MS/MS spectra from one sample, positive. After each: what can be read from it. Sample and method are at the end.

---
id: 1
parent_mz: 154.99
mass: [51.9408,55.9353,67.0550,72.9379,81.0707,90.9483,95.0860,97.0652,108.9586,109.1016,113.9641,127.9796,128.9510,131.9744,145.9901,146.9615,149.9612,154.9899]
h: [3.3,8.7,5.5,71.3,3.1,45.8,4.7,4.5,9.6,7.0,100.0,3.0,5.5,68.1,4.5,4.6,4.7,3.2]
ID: Reads as inorganic or metal-containing ion. Confidence 0.80. Retention 2.6 min.

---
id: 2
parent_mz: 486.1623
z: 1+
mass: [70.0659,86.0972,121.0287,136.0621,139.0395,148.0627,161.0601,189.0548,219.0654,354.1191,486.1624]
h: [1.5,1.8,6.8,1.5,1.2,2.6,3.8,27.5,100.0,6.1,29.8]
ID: Not annotated. Retention 2.6 min.

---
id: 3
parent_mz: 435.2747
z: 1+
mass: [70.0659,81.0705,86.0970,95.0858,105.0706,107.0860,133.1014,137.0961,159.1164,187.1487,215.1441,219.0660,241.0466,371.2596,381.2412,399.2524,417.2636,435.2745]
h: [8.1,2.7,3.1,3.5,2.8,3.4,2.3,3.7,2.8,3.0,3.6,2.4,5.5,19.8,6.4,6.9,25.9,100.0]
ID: Fragments with one fitting formula: 137.0961 C9H13O+, 133.1014 C10H13+, 107.0860 C8H11+, 105.0706 C8H9+, 95.0858 C7H11+, 86.0970 C5H12N+, 81.0705 C6H9+. Retention 2.6 min.

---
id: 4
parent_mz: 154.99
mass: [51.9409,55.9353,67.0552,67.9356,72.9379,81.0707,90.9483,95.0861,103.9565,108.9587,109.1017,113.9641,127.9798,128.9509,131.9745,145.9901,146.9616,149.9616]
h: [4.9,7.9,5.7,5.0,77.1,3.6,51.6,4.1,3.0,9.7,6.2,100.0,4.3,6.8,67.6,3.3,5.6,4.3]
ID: Reads as inorganic or metal-containing ion. Confidence 0.80. Retention 2.6 min.

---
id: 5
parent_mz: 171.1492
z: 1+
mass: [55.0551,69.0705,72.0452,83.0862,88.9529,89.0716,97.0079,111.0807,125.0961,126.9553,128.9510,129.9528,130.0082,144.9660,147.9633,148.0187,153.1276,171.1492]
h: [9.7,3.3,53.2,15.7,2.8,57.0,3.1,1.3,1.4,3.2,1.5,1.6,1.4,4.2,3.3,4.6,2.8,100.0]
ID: Fragments with one fitting formula: 89.0716 C3H9N2O+, 69.0705 C5H9+. Retention 2.6 min.

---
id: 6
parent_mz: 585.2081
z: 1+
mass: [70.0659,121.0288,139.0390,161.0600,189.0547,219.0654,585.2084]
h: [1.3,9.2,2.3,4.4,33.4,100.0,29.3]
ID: Not annotated. Retention 2.6 min.

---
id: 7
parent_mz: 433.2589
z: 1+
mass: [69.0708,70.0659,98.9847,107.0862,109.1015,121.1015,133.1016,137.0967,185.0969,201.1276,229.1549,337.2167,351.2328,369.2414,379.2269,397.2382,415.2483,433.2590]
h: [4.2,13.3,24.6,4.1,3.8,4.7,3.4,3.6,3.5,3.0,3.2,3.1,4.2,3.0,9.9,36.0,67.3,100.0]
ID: Fragments with one fitting formula: 137.0967 C9H13O+, 133.1016 C10H13+, 121.1015 C9H13+, 109.1015 C8H13+, 107.0862 C8H11+. Retention 2.6 min.

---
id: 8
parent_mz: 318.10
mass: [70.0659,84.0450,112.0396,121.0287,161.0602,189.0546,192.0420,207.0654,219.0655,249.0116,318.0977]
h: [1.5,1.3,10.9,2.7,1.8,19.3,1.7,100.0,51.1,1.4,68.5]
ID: Fragments with one fitting formula: 112.0396 C5H6NO2+. Retention 2.6 min.

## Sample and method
Species: Botrytis cinerea
MS platform: Q Exactive Plus
Preparation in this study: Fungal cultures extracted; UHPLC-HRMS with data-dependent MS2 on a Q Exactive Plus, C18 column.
Method: UHPLC-HRMS ddMS2 C18 Q Exactive Plus
Study: environmental fungi dataset 01
